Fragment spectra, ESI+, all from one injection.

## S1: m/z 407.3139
m/z 79.0572; intensity 8
m/z 123.0461; intensity 49
m/z 127.0569; intensity 5
m/z 213.0863; intensity 6
m/z 226.1264; intensity 6
m/z 252.1435; intensity 5
m/z 263.2054; intensity 8
m/z 284.1302; intensity 5
m/z 332.2999; intensity 7
m/z 346.2855; intensity 6
m/z 361.3056; intensity 13; id C24H41O2+ loss of CH2O2
m/z 386.7726; intensity 8
m/z 388.3004; intensity 6
m/z 389.2285; intensity 5
m/z 389.3052; intensity 100; id C25H41O3+ loss of H2O
m/z 390.3034; intensity 31
m/z 391.3189; intensity 6
m/z 407.3151; intensity 54; id C25H43O4+ (precursor)
Result: C25H43O4+; most likely C25H42O4 as [M+H]+. No structure assigned. Retention time: 562 s.

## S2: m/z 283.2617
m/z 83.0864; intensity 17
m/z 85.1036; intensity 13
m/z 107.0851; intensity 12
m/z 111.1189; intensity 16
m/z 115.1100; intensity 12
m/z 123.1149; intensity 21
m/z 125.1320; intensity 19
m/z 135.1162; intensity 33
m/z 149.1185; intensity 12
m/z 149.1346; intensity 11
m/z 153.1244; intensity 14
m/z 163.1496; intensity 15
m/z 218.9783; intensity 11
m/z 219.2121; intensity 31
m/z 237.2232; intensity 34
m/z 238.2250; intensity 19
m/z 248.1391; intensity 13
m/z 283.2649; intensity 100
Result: The ion is C18H35O2+. Retention time: 565 s.

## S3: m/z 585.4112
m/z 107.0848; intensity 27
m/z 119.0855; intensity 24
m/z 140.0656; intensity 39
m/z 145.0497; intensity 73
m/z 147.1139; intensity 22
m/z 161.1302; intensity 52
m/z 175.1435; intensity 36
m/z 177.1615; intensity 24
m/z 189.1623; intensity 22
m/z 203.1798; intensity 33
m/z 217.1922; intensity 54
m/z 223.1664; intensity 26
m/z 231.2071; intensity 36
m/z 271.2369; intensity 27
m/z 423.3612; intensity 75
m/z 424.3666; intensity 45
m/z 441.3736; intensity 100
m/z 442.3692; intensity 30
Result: Tentative composition C36H57O6+. A better scan would help confirm this. Retention time: 565 s.

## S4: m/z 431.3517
m/z 108.0611; intensity 2
m/z 123.0424; intensity 5; id C7H7O2+
m/z 123.0772; intensity 4
m/z 139.1466; intensity 2
m/z 149.1286; intensity 2
m/z 150.9697; intensity 2
m/z 151.0750; intensity 100; id C9H11O2+
m/z 152.0779; intensity 7
m/z 165.0919; intensity 14; id C10H13O2+
m/z 206.1381; intensity 3
m/z 293.2717; intensity 4
m/z 295.2544; intensity 3
m/z 301.3334; intensity 3
m/z 337.2056; intensity 3
m/z 399.2617; intensity 2
m/z 429.2622; intensity 4
m/z 429.3073; intensity 7
m/z 431.3485; intensity 13; id C28H47O3+ (precursor)
Result: Tentative composition C28H47O3+. A better scan would help confirm this. Retention time: 565 s.

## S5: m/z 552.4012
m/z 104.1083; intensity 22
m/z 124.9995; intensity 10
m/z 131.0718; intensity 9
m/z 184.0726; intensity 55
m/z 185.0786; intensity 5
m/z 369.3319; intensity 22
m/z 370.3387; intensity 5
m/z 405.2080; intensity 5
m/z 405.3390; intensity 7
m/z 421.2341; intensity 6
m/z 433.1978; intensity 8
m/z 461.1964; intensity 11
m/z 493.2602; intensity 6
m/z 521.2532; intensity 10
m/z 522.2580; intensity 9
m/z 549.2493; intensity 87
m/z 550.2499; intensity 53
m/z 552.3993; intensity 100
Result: The ion is C28H59NO7P+. Retention time: 567 s.

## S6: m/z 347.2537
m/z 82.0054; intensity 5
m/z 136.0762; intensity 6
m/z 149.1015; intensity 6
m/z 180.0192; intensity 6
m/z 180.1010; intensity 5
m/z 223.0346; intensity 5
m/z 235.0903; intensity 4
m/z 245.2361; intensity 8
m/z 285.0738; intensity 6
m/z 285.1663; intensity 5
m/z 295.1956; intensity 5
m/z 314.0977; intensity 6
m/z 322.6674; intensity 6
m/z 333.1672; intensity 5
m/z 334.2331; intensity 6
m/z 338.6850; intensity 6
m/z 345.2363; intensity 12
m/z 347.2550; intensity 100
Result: Tentative composition C22H35O3+. A better scan would help confirm this. Retention time: 568 s.

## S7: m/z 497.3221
m/z 88.0462; intensity 8
m/z 98.9865; intensity 18
m/z 133.0998; intensity 6; id C10H13+
m/z 155.0091; intensity 100; id C3H8O5P+
m/z 173.0182; intensity 43
m/z 175.0325; intensity 6
m/z 197.0975; intensity 9
m/z 206.1290; intensity 7
m/z 229.0446; intensity 59; id C6H14O7P+
m/z 250.2465; intensity 9
m/z 286.6983; intensity 6
m/z 325.3146; intensity 9
m/z 375.2067; intensity 7
m/z 423.2882; intensity 10; id C21H44O6P+ loss of C3H6O2
m/z 479.3708; intensity 11
m/z 495.2879; intensity 12
m/z 495.3367; intensity 12
m/z 497.3242; intensity 92; id C24H50O8P+ (precursor)
Result: Tentatively the lipid LPG O-18:1 (C24H49O8P, [M+H]+). A better scan would help confirm this. Retention time: 568 s.

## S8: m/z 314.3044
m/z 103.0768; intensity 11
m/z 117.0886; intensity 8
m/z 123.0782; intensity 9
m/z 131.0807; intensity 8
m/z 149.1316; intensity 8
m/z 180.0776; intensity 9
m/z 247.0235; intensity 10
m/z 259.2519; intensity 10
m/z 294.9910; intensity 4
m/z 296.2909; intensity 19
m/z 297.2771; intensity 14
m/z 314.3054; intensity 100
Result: The ion is C19H40NO2+. Retention time: 570 s.

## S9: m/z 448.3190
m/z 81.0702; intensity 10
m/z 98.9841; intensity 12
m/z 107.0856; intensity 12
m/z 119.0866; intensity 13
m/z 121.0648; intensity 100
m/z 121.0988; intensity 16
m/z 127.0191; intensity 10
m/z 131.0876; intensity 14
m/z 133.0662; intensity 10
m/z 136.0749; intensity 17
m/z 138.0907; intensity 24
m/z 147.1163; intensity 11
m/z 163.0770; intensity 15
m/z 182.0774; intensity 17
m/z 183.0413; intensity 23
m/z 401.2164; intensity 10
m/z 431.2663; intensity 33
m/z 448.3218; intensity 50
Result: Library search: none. Formula: undetermined. By mass alone: 147.1163 C11H15+, 107.0856 C8H11+, 81.0702 C6H9+. Retention time: 571 s.

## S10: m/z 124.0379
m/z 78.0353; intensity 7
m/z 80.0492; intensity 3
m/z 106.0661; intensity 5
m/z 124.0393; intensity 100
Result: The ion is C6H6NO2+. A better scan would help confirm this. Retention time: 572 s.

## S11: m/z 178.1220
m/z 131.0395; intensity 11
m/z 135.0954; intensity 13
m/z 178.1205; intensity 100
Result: Tentative composition C11H16NO+. A better scan would help confirm this. Retention time: 575 s.

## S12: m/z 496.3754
m/z 85.1029; intensity 6
m/z 98.9835; intensity 15; id H4O4P+
m/z 142.0298; intensity 6
m/z 155.0093; intensity 31; id C3H8O5P+
m/z 173.0141; intensity 9
m/z 229.0427; intensity 10
m/z 322.3436; intensity 27; id C22H44N+
m/z 323.3504; intensity 9
m/z 340.3539; intensity 10; id C22H46NO+
m/z 341.3547; intensity 6
m/z 453.3355; intensity 21; id C23H50O6P+ loss of C2H5N
m/z 454.3346; intensity 12
m/z 478.3602; intensity 17; id C25H53NO5P+ loss of H2O
m/z 493.4149; intensity 7
m/z 494.3587; intensity 74
m/z 494.4310; intensity 7
m/z 494.5779; intensity 5
m/z 496.3744; intensity 100; id C25H55NO6P+ (precursor)
Result: The ion is C25H55NO6P+. Retention time: 576 s.

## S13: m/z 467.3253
m/z 123.0457; intensity 24
m/z 130.0681; intensity 16
m/z 137.0586; intensity 11; id C8H9O2+
m/z 146.0585; intensity 24; id C9H8NO+
m/z 154.0918; intensity 11
m/z 159.0891; intensity 53
m/z 160.0904; intensity 14
m/z 183.0399; intensity 13
m/z 188.0712; intensity 49; id C11H10NO2+
m/z 189.0702; intensity 32; id C15H9+
m/z 205.0950; intensity 100; id C11H13N2O2+
m/z 206.0974; intensity 14
m/z 339.2873; intensity 16; id C21H39O3+
m/z 421.3182; intensity 18; id C28H41N2O+ loss of CH2O2
m/z 449.3117; intensity 19; id C29H41N2O2+ loss of H2O
m/z 465.3351; intensity 24
m/z 465.3842; intensity 11
m/z 467.3187; intensity 37
Result: C29H43N2O3+; most likely C29H42N2O3 as [M+H]+. No structure assigned. Retention time: 577 s.

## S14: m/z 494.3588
m/z 109.1014; intensity 3; id C8H13+
m/z 111.1172; intensity 5; id C8H15+
m/z 135.1173; intensity 3; id C10H15+
m/z 155.0085; intensity 12; id C3H8O5P+
m/z 159.1162; intensity 3; id C12H15+
m/z 173.0233; intensity 3
m/z 322.3438; intensity 30; id C22H44N+
m/z 323.3448; intensity 7
m/z 324.3555; intensity 3
m/z 340.3564; intensity 9; id C22H46NO+
m/z 341.3609; intensity 3
m/z 420.3163; intensity 4
m/z 451.3192; intensity 4; id C23H48O6P+ loss of C2H5N
m/z 453.3389; intensity 5
m/z 476.3470; intensity 6; id C25H51NO5P+ loss of H2O
m/z 478.3682; intensity 8
m/z 492.4064; intensity 3
m/z 494.3591; intensity 100; id C25H53NO6P+ (precursor)
Result: C25H53NO6P+; most likely C25H52NO6P as [M+H]+. No structure assigned. Likely class: Glycerophospholipids. Retention time: 578 s.

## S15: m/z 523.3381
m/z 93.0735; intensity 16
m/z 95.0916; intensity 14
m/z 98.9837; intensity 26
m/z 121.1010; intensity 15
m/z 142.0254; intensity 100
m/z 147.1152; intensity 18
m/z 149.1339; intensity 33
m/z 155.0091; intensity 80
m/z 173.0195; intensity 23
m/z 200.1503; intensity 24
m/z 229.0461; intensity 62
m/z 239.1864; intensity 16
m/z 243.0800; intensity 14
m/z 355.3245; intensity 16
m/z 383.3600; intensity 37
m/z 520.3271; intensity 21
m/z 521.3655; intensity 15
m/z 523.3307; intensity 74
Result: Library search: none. Formula: undetermined. By mass alone: 121.1010 C9H13+. Retention time: 578 s.

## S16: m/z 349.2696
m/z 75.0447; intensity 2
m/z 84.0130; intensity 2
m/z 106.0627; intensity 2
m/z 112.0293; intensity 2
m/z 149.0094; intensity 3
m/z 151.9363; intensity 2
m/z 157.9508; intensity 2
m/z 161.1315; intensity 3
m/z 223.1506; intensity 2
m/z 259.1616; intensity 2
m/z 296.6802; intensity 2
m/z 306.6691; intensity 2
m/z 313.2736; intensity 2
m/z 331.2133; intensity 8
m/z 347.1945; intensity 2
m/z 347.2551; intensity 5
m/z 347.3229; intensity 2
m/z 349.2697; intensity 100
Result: The ion is C20H38NaO3+. This ion alone may not settle the call. Retention time: 579 s.

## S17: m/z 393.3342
m/z 85.1028; intensity 5
m/z 95.0837; intensity 4
m/z 109.1017; intensity 4
m/z 118.0335; intensity 4
m/z 123.0432; intensity 100; id C7H7O2+
m/z 145.1002; intensity 4
m/z 165.0897; intensity 4
m/z 179.1536; intensity 6
m/z 189.1231; intensity 6
m/z 256.2048; intensity 4
m/z 277.2163; intensity 5; id C18H29O2+
m/z 337.2061; intensity 4
m/z 347.3062; intensity 5
m/z 353.6891; intensity 4
m/z 359.7921; intensity 5
m/z 375.3260; intensity 76; id C25H43O2+ loss of H2O
m/z 376.3283; intensity 22
m/z 378.2971; intensity 9
Result: C25H45O3+; most likely C25H44O3 as [M+H]+. No structure assigned. Retention time: 579 s.

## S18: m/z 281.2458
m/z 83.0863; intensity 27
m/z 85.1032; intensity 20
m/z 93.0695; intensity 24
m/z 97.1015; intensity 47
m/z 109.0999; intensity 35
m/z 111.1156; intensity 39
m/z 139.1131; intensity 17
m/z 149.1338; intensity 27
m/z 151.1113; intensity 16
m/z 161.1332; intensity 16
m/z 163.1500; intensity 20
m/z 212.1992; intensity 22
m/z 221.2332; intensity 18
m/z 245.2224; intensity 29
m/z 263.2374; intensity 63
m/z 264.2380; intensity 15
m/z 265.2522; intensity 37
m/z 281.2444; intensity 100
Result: The ion is C18H33O2+. Retention time: 582 s.

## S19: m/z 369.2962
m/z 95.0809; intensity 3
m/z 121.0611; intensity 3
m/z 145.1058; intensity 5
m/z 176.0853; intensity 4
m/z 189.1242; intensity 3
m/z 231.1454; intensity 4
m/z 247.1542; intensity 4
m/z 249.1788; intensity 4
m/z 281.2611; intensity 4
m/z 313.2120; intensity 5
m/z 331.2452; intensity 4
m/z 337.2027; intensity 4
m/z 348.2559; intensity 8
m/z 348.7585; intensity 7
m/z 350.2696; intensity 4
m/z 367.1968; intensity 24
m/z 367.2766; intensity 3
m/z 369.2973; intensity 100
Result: Tentative composition C22H41O4+. The call may need more than this one scan. Retention time: 583 s.

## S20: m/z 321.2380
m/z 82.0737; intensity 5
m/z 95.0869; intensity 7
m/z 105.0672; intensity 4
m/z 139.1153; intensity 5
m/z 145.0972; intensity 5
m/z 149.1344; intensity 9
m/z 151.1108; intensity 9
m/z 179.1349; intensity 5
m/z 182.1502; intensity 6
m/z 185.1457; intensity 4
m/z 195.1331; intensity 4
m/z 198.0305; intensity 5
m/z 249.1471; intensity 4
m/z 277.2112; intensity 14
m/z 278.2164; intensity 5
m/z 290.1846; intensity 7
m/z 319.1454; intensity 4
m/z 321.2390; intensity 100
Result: Tentative composition C20H33O3+. A better scan would help confirm this. Retention time: 583 s.

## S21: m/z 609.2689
m/z 421.2339; intensity 4
m/z 461.2007; intensity 8; id C34H25N2+
m/z 475.2128; intensity 7
m/z 476.2133; intensity 6
m/z 477.2433; intensity 4; id C33H33O3+
m/z 479.2458; intensity 4; id C30H31N4O2+
m/z 490.2429; intensity 4
m/z 503.2414; intensity 4
m/z 504.2376; intensity 4; id C30H34NO6+
m/z 521.2454; intensity 6; id C33H33N2O4+ loss of C2H4N2O2
m/z 531.2383; intensity 7; id C33H31N4O3+ loss of C2H6O3
m/z 550.2541; intensity 9
m/z 559.2316; intensity 8; id C34H31N4O4+ loss of CH6O2
m/z 591.2637; intensity 12
m/z 592.2661; intensity 4
m/z 607.2722; intensity 7
m/z 607.4626; intensity 7
m/z 609.2684; intensity 100; id C35H37N4O6+ (precursor)
Result: Tentative composition C35H37N4O6+. Likely class: Tetrapyrroles and derivatives. Retention time: 583 s.

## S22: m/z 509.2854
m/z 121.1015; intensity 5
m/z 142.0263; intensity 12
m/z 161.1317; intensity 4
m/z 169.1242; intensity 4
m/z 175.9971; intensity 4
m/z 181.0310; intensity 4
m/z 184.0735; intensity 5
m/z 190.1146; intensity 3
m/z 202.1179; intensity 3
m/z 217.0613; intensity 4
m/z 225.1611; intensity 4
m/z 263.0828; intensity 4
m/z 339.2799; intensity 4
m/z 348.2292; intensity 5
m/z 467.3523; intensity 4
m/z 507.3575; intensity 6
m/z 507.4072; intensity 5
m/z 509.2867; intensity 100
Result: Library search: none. Formula: undetermined. By mass alone: 121.1015 C9H13+. Retention time: 584 s.

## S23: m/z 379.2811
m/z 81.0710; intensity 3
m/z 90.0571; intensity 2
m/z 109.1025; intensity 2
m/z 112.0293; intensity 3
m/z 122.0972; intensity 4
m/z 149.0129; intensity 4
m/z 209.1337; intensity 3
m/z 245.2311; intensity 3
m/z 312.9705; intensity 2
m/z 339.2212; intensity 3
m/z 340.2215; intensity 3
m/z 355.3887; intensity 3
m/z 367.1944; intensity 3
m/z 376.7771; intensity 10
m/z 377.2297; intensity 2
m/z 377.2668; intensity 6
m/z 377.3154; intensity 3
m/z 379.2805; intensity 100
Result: The ion is C21H40NaO4+. A better scan would help confirm this. Retention time: 585 s.

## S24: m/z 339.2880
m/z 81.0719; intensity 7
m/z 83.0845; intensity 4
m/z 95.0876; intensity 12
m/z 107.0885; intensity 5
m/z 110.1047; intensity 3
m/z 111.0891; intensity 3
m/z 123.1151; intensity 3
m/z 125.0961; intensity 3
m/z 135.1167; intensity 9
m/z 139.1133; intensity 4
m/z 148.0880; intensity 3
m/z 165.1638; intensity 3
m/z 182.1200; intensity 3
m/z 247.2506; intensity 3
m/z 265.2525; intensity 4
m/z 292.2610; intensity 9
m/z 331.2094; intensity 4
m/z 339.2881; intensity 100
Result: The ion is C21H39O3+. Retention time: 588 s.

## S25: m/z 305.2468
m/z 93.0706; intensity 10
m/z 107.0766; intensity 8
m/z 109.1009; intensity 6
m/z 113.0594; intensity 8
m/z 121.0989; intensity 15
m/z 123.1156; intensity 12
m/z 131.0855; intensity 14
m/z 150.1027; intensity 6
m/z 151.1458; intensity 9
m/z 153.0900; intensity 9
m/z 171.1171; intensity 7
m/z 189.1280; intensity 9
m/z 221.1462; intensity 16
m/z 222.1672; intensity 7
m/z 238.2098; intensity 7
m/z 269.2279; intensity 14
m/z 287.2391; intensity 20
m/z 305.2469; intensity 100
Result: Tentative composition C20H33O2+. Retention time: 589 s.

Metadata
Organism or sample type: Mus musculus
MS platform: maXis
Sample: treatment: normal chow diet; material: feces; extract: ethanol-water (9:1); antibiotics: none; time: 2 months; method: reverse phase C18, ESI positive, maXis Impact HD; strain: C57Bl/6
Data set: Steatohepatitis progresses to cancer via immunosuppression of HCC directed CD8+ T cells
